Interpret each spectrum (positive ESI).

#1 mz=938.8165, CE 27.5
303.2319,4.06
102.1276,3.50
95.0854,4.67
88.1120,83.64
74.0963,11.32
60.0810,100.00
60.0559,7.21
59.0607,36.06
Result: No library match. No confident formula. By mass alone: 88.1120 C5H14N+, 74.0963 C4H12N+, 60.0810 C3H10N+, 59.0607 C2H7N2+. RT = 23.7 min

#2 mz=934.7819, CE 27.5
265.2718,36.30
264.2683,53.66 C18H34N+
135.1164,33.30 C10H15+
133.1004,25.51 C10H13+
123.1167,31.37 C9H15+
121.1009,37.84 C9H13+
119.0856,27.22 C9H11+
109.1011,53.71 C8H13+
107.0854,26.07 C8H11+
102.1275,61.87
97.1011,27.78 C7H13+
95.0854,92.82 C7H11+
91.0540,25.29 C7H7+
88.1120,100.00
83.0856,29.35 C6H11+
81.0698,78.96 C6H9+
69.0699,28.37 C5H9+
67.0544,40.04 C5H7+
Result: Tentative composition C60H104NO6+. RT = 23.8 min

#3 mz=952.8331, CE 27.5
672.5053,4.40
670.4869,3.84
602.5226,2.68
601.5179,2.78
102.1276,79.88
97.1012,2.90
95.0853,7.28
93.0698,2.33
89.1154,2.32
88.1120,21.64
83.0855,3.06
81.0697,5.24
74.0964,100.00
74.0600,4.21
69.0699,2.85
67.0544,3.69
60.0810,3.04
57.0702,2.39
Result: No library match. No confident formula. By mass alone: 102.1276 C6H16N+, 95.0853 C7H11+, 88.1120 C5H14N+, 81.0697 C6H9+, 74.0964 C4H12N+. The spectrum may be mixed. RT = 23.8 min

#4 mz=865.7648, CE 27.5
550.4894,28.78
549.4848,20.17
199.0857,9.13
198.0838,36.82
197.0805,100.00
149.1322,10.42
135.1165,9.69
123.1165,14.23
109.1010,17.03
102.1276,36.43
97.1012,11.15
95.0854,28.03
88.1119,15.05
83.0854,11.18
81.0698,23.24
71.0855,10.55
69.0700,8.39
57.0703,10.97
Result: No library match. No confident formula. By mass alone: 149.1322 C11H17+, 135.1165 C10H15+, 123.1165 C9H15+, 109.1010 C8H13+, 102.1276 C6H16N+, 97.1012 C7H13+, 95.0854 C7H11+, 88.1119 C5H14N+, 83.0854 C6H11+, 81.0698 C6H9+, 71.0855 C5H11+, 69.0700 C5H9+, 57.0703 C4H9+. The spectrum may be mixed. RT = 23.8 min

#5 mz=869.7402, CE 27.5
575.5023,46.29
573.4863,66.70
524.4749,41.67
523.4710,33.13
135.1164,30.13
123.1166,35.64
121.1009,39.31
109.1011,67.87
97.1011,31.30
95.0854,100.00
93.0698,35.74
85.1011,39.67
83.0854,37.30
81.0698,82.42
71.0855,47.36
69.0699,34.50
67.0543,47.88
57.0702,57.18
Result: Tentative composition C55H98NO6+. RT = 23.8 min

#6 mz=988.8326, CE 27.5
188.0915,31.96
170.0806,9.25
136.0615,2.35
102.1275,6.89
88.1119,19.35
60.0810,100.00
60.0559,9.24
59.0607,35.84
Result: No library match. No confident formula. By mass alone: 170.0806 C8H12NO3+, 102.1275 C6H16N+, 88.1119 C5H14N+, 60.0810 C3H10N+, 59.0607 C2H7N2+. RT = 23.8 min

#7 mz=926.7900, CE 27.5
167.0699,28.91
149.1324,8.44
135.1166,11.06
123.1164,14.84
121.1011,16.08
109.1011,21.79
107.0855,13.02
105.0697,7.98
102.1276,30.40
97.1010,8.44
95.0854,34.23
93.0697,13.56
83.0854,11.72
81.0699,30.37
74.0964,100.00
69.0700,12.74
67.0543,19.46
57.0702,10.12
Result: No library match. No confident formula. By mass alone: 149.1324 C11H17+, 135.1166 C10H15+, 123.1164 C9H15+, 121.1011 C9H13+, 109.1011 C8H13+, 107.0855 C8H11+, 105.0697 C8H9+, 102.1276 C6H16N+, 97.1010 C7H13+, 95.0854 C7H11+, 93.0697 C7H9+, 83.0854 C6H11+, 81.0699 C6H9+, 74.0964 C4H12N+, 69.0700 C5H9+, 67.0543 C5H7+, 57.0702 C4H9+. The spectrum may be mixed. RT = 23.8 min

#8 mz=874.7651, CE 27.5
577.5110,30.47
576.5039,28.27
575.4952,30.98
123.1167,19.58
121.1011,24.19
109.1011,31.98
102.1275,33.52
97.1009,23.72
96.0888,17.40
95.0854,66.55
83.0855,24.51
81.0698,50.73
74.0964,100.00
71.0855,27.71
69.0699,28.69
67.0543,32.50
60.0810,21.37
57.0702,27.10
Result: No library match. No confident formula. By mass alone: 123.1167 C9H15+, 121.1011 C9H13+, 109.1011 C8H13+, 102.1275 C6H16N+, 97.1009 C7H13+, 95.0854 C7H11+, 83.0855 C6H11+, 81.0698 C6H9+, 74.0964 C4H12N+, 71.0855 C5H11+, 69.0699 C5H9+, 67.0543 C5H7+, 60.0810 C3H10N+, 57.0702 C4H9+. RT = 23.8 min

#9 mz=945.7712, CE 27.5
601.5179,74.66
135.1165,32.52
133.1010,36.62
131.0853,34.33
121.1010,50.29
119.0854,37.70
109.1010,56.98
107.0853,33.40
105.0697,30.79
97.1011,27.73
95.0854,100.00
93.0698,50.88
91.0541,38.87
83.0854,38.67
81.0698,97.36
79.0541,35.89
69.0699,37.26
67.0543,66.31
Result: Tentative composition C61H102NO6+. RT = 23.8 min

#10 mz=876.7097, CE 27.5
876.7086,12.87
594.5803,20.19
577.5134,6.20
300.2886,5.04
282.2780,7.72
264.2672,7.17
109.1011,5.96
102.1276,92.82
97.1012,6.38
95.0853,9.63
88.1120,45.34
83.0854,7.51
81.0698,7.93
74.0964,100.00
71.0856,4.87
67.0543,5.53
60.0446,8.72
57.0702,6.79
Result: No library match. No confident formula. By mass alone: 109.1011 C8H13+, 102.1276 C6H16N+, 97.1012 C7H13+, 95.0853 C7H11+, 88.1120 C5H14N+, 83.0854 C6H11+, 81.0698 C6H9+, 74.0964 C4H12N+, 67.0543 C5H7+, 60.0446 C2H6NO+, 57.0702 C4H9+. RT = 23.8 min

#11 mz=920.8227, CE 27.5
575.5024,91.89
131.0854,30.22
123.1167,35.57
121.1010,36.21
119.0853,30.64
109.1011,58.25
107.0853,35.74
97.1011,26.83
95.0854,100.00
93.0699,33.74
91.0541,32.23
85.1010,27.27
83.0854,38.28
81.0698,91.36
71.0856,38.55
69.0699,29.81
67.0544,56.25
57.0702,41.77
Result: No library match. No confident formula. By mass alone: 131.0854 C10H11+, 123.1167 C9H15+, 121.1010 C9H13+, 119.0853 C9H11+, 109.1011 C8H13+, 107.0853 C8H11+, 97.1011 C7H13+, 95.0854 C7H11+, 93.0699 C7H9+, 91.0541 C7H7+, 85.1010 C6H13+, 83.0854 C6H11+, 81.0698 C6H9+, 71.0856 C5H11+, 69.0699 C5H9+, 67.0544 C5H7+, 57.0702 C4H9+. The spectrum may be mixed. RT = 23.8 min

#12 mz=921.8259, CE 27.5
601.5177,43.09 C39H69O4+
576.5051,33.69
575.5008,32.32 C37H67O4+
135.1166,30.42 C10H15+
133.1009,30.49 C10H13+
131.0853,28.52 C10H11+
123.1165,31.71 C9H15+
121.1010,42.02 C9H13+
119.0853,32.42 C9H11+
109.1011,55.52 C8H13+
107.0854,30.37 C8H11+
95.0854,88.33 C7H11+
93.0697,41.72 C7H9+
83.0854,44.95 C6H11+
81.0698,100.00 C6H9+
69.0700,34.33 C5H9+
67.0543,52.05 C5H7+
57.0702,32.79 C4H9+
Result: Tentative composition C61H109O5+. The spectrum may be mixed. RT = 23.8 min

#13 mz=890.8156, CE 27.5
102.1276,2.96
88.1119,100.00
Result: Tentative composition C56H108NO6+. Likely class: Glycerolipids. RT = 23.9 min

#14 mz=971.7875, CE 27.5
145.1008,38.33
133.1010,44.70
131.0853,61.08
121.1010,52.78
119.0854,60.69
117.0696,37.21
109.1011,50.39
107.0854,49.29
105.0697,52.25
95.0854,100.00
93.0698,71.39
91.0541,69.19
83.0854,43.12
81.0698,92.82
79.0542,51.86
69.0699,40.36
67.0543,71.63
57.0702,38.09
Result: Tentative composition C63H104NO6+. RT = 23.9 min

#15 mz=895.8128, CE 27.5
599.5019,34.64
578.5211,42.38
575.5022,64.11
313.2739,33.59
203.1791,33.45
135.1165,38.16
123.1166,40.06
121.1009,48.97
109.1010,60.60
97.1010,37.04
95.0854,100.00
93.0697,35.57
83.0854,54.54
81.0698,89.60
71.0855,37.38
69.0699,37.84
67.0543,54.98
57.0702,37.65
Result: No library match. No confident formula. By mass alone: 135.1165 C10H15+, 123.1166 C9H15+, 121.1009 C9H13+, 109.1010 C8H13+, 97.1010 C7H13+, 95.0854 C7H11+, 93.0697 C7H9+, 83.0854 C6H11+, 81.0698 C6H9+, 71.0855 C5H11+, 69.0699 C5H9+, 67.0543 C5H7+, 57.0702 C4H9+. The spectrum may be mixed. RT = 23.9 min

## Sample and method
Instrument: Thermo Q Exactive Orbitrap
Run type: pooled QC
Method: positive mode
Run details: genotype: WT; sample source: Heart; chromatography: Reversed phase; Imtakt Cadenza CD-C18 (150 x 2.1mm, 3um); treatment: Control Diet
Project: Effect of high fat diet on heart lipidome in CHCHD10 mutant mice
